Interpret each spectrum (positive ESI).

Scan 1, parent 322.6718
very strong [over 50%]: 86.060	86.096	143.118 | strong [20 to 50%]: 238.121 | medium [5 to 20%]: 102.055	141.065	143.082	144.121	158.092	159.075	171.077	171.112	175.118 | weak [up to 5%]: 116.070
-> By mass alone: 102.055 C4H8NO2+, 86.096 C5H12N+, 86.060 C4H8NO+. Retention time: 33 s.

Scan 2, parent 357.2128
very strong [over 50%]: 244.129 [C10H18N3O4+] | strong [20 to 50%]: 357.213 [precursor] | medium [5 to 20%]: 86.097 [C5H12N+]	130.050 [C5H8NO3+]	147.076 [C5H11N2O3+]	183.149 [C10H19N2O+]	211.143 [C11H19N2O2+]	245.132 | weak [up to 5%]: 84.045	129.103	187.107	227.102
-> Tentatively Ile-Pro-Gln, CCC(C)C(N)C(=O)N1CCCC1C(=O)NC(CCC(N)=O)C(=O)O or a related isomer (C16H28N4O5, [M+H]+). Retention time: 36 s.
Candidates for C16H28N4O5 [M+H]+, with the chance of each: Ile-Pro-Gln, CCC(C)C(N)C(=O)N1CCCC1C(=O)NC(CCC(N)=O)C(=O)O: 0.26; Leu-Pro-Gln, CC(C)CC(N)C(=O)N1CCCC1C(=O)NC(CCC(N)=O)C(=O)O: 0.15; other: 0.59

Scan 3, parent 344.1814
very strong [over 50%]: 199.108 [C9H15N2O3+]	227.102 [C10H15N2O4+]	344.181 [precursor] | strong [20 to 50%]: 229.118 [C10H17N2O4+]	247.128 [C10H19N2O5+ loss of C5H7NO] | medium [5 to 20%]: 84.045 [C4H6NO+]	84.080 [C5H10N+]	86.096 [C5H12N+]	110.071 [C5H8N3+]	173.090 [C7H13N2O3+]	183.112 [C9H15N2O2+]	228.104	230.117 [C14H16NO2+]	244.164 [C11H22N3O3+]
-> Tentatively Pro-Glu-Val, CC(C)C(NC(=O)C(CCC(=O)O)NC(=O)C1CCCN1)C(=O)O or a related isomer (C15H25N3O6, [M+H]+). Retention time: 40 s.
Candidates for C15H25N3O6 [M+H]+, with the chance of each: Pro-Glu-Val, CC(C)C(NC(=O)C(CCC(=O)O)NC(=O)C1CCCN1)C(=O)O: 0.62; other: 0.38

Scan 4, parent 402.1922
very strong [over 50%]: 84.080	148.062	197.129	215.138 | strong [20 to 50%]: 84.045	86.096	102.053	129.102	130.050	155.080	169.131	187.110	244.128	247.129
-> By mass alone: 130.050 C5H8NO3+, 102.053 C4H8NO2+, 86.096 C5H12N+, 84.080 C5H10N+, 84.045 C4H6NO+. Retention time: 40 s.

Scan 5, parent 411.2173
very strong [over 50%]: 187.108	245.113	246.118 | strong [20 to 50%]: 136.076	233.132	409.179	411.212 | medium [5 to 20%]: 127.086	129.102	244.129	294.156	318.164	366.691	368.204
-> By mass alone: 136.076 C8H10NO+. Retention time: 41 s.

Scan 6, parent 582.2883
very strong [over 50%]: 454.229 [C20H32N5O7+]	582.287 [precursor] | strong [20 to 50%]: 129.103	187.108 [C8H15N2O3+]	244.128	357.176 [C15H25N4O6+]	396.188	455.234 | medium [5 to 20%]: 127.087 [C6H11N2O+]	155.082	171.076 [C7H11N2O3+]	226.117 [C10H16N3O3+]	268.130	511.256
-> Ion C25H40N7O9+, likely [M+H]+ of C25H39N7O9; structure open. Retention time: 41 s.
Candidates for C25H39N7O9 [M+H]+, with the chance of each: CC(N)C(=O)NCC(=O)N1CCCC1C(=O)N1CC(O)CC1C(=O)NCC(=O)N1CCCC1C(=O)NC(C)C(=O)O (in silico): 0.16; other: 0.84

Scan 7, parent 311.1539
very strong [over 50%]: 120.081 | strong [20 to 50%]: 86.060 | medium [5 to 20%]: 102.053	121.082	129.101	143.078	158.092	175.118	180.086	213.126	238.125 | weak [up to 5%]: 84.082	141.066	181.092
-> By mass alone: 120.081 C8H10N+, 86.060 C4H8NO+. Retention time: 42 s.

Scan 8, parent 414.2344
very strong [over 50%]: 155.081 [C7H11N2O2+]	414.235 [precursor] | strong [20 to 50%]: 127.086 [C6H11N2O+]	147.076 [C5H11N2O3+]	268.165 [C13H22N3O3+] | medium [5 to 20%]: 84.044 [C4H6NO+]	86.096 [C5H12N+]	130.049 [C5H8NO3+]	240.170 [C12H22N3O2+]	244.129 [C10H18N3O4+]	260.161 [C11H22N3O4+]	269.168	301.152	317.185 [C16H23N5O2+•]
-> Tentatively CC(C)CC(NC(=O)CNC(=O)C1CCCN1)C(=O)NC(CCC(N)=O)C(=O)O or a related isomer (C18H31N5O6, [M+H]+). Retention time: 43 s.
Candidates for C18H31N5O6 [M+H]+, with the chance of each: CC(C)CC(NC(=O)CNC(=O)C1CCCN1)C(=O)NC(CCC(N)=O)C(=O)O: 0.23; CCC(C)C(NC(=O)CNC(=O)C1CCCN1)C(=O)NC(CCC(N)=O)C(=O)O (in silico): 0.04; other: 0.73

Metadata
Organism listed for the study: Homo sapiens
Mass spectrometer: maXis
Sample metadata: material: culture supernatant; setting: aerobic; strain: Enterococcus faecalis R712; extract: SPE, 100% methanol elution; medium: brain heart infusion broth; method: C18 reverse phase, positive ESI, maXis Impact HD
Project: HMP cultures full set
